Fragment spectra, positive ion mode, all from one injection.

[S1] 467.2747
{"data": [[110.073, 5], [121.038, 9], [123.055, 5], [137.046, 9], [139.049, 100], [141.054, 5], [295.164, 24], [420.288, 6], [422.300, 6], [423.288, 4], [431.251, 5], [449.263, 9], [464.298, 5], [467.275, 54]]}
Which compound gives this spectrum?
Formula candidates: C24H39N2O7+ (score 0.22, explains 84%). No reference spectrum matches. It comes off at 4.2 min.

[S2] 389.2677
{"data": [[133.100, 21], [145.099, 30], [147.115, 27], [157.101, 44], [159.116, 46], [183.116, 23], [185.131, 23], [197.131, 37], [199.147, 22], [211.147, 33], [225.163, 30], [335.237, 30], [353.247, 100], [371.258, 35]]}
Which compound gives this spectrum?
Composition C24H37O4+; not identified further. Likely class: Steroids and steroid derivatives. This scan alone may not settle the call. Confidence 0.98. It comes off at 4.3 min.
Structure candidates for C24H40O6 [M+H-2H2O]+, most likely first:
  CC(CCC(=O)O)C1CCC2C3C(O)C(O)C4CC(O)CCC4(C)C3CC(O)C12C 10%
  not listed 90%
Assigned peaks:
  371.258: C24H35O3+ loss of H2O
  353.247: C24H33O2+ loss of 2 H2O
  335.237: C24H31O+ loss of 3 H2O
  225.163: C17H21+
  211.147: C16H19+
  199.147: C15H19+
  197.131: C15H17+
  185.131: C14H17+
  183.116: C14H15+
  159.116: C12H15+
  157.101: C12H13+
  147.115: C11H15+
  145.099: C11H13+
  133.100: C10H13+

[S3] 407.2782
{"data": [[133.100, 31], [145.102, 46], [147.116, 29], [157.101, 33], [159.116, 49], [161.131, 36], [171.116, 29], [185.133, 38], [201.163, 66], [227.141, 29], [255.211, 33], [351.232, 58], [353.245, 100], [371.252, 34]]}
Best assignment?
C24H39O5+; most likely C24H38O5 as [M+H]+. No structure assigned. Likely class: Steroids and steroid derivatives. Confidence 0.83. It comes off at 4.3 min.
Assigned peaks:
  371.252: C24H35O3+ loss of 2 H2O
  353.245: C24H33O2+ loss of 3 H2O
  255.211: C19H27+
  201.163: C15H21+
  185.133: C14H17+
  171.116: C13H15+
  161.131: C12H17+
  159.116: C12H15+
  157.101: C12H13+
  147.116: C11H15+
  145.102: C11H13+
  133.100: C10H13+

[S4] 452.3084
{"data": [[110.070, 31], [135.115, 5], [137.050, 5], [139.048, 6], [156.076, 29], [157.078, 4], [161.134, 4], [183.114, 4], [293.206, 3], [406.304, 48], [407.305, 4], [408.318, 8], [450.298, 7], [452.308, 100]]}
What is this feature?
Tentative composition C24H42N3O5+. Confidence 0.66. It comes off at 4.4 min.
Structure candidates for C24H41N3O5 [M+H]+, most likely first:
  O=C(O)CCCCCCCCCCCCCCCCC(=O)NC(Cc1cnc[nH]1)C(=O)O (in silico) 10%
  not listed 90%
Assigned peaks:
  452.308: C24H42N3O5+ precursor
  408.318: C23H42N3O3+ loss of CO2
  406.304: C23H40N3O3+ loss of CH2O2
  183.114: C14H15+
  156.076: C6H10N3O2+
  139.048: C6H7N2O2+
  135.115: C10H15+
  110.070: C5H8N3+

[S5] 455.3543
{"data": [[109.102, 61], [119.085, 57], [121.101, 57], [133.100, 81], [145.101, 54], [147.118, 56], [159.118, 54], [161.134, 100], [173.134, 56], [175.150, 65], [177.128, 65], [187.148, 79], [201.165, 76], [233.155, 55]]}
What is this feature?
Composition C30H47O3+; not identified further. This scan alone may not settle the call. Confidence 0.94. It comes off at 4.5 min.
Assigned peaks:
  233.155: C15H21O2+
  201.165: C15H21+
  187.148: C14H19+
  177.128: C12H17O+
  161.134: C12H17+
  145.101: C11H13+
  133.100: C10H13+
  121.101: C9H13+
  119.085: C9H11+
  109.102: C8H13+

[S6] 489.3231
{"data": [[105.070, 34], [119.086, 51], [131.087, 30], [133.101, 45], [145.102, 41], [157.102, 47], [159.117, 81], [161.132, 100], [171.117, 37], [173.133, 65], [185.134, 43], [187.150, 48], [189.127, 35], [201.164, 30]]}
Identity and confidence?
C29H45O6+; most likely C29H44O6 as [M+H]+. No structure assigned. Confidence 0.79. It comes off at 4.5 min.
Structure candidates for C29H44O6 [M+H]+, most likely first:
  CC1(C)CCC2(C(=O)O)CCC3=C(CCC4C3(C)CCC3C4(C)CC(O)C(O)C3(C)C(=O)O)C2C1 28%
  not listed 72%
Assigned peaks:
  201.164: C15H21+
  189.127: C13H17O+
  185.134: C14H17+
  173.133: C13H17+
  171.117: C13H15+
  161.132: C12H17+
  159.117: C12H15+
  157.102: C12H13+
  145.102: C11H13+
  133.101: C10H13+
  131.087: C10H11+
  119.086: C9H11+
  105.070: C8H9+

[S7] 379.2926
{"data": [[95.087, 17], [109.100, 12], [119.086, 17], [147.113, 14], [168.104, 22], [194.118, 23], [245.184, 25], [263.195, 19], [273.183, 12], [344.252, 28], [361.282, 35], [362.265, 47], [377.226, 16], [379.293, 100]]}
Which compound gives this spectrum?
Tentative composition C22H39N2O3+. Confidence 0.52. It comes off at 4.7 min.
Assigned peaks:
  379.293: C22H39N2O3+ precursor
  362.265: C22H36NO3+ loss of NH3
  361.282: C22H37N2O2+ loss of H2O
  245.184: C12H25N2O3+
  194.118: C11H16NO2+
  147.113: C6H15N2O2+
  119.086: C9H11+
  109.100: C8H13+
  95.087: C7H11+

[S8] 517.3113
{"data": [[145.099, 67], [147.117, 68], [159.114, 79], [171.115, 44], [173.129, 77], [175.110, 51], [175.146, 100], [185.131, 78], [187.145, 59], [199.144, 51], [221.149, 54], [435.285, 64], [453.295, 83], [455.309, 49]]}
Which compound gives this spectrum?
C30H45O7+; most likely C30H44O7 as [M+H]+. No structure assigned. This scan alone may not settle the call. Confidence 0.88. It comes off at 4.9 min.
Assigned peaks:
  455.309: C29H43O4+ loss of CH2O3
  453.295: C29H41O4+ loss of CH2O2 + H2O
  435.285: C29H39O3+ loss of CH6O4
  187.145: C14H19+
  185.131: C14H17+
  175.146: C13H19+
  175.110: C12H15O+
  171.115: C13H15+
  159.114: C12H15+
  147.117: C11H15+
  145.099: C11H13+

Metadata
Species: Mus musculus
MS platform: impact
Study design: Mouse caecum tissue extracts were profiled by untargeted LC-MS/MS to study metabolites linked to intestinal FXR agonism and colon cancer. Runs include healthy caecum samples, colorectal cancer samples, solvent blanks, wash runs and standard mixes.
This injection: health: healthy; extract: methanol-water (1:1); material: caecum tissue; method: C18 RP-UHPLC, Bruker Maxis Impact, positive ESI
Project: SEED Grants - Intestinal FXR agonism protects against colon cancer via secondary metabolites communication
Tags: SEED Grants, Mouse, GNPS, Metabolomics
